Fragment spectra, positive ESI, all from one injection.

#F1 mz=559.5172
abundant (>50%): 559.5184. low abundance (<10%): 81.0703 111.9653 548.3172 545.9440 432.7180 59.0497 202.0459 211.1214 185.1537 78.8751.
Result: The ion is C34H68N2NaO2+. This ion alone may not settle the call. It comes off at 7.6 min.

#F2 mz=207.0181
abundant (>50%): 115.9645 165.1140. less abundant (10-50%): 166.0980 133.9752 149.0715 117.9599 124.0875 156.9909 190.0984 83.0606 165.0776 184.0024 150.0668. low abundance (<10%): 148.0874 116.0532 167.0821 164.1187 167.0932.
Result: By mass alone: 83.0606 C4H7N2+. It comes off at 7.6 min.

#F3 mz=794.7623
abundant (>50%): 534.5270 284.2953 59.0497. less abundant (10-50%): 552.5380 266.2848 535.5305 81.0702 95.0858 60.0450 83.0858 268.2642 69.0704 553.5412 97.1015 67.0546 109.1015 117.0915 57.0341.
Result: Fragments: 534.5270 C35H68NO2+, 284.2953 C18H38NO+. [M+H]+ of C50H99NO5; a weak lead is CCCCCCCCCCCCCCCCCCCC(O)C(CO)NC(=O)CC(CCCCCCCCCC)OC(=O)CCCCCCCCCCCCCC or something close to it. (p = 0.51). It comes off at 7.6 min.

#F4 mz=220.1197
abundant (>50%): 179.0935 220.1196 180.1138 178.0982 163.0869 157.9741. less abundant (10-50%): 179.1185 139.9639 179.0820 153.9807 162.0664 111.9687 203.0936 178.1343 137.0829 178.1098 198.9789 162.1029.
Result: Best ion formula, uncertain: C10H14N5O+. (p = 0.77). It comes off at 7.7 min.

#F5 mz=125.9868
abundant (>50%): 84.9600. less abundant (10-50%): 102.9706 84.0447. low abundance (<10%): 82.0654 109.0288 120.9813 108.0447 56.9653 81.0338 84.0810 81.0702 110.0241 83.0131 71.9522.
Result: Likely calcium adduct ion: CaC3H4NO2+. (p = 0.65). It comes off at 9.0 min.

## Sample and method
Source: Mus musculus
Mass spectrometer: Q-Exactive
Material: feces
Genotype: Apoe knockout
Title: ApoEKO IHC mousegut
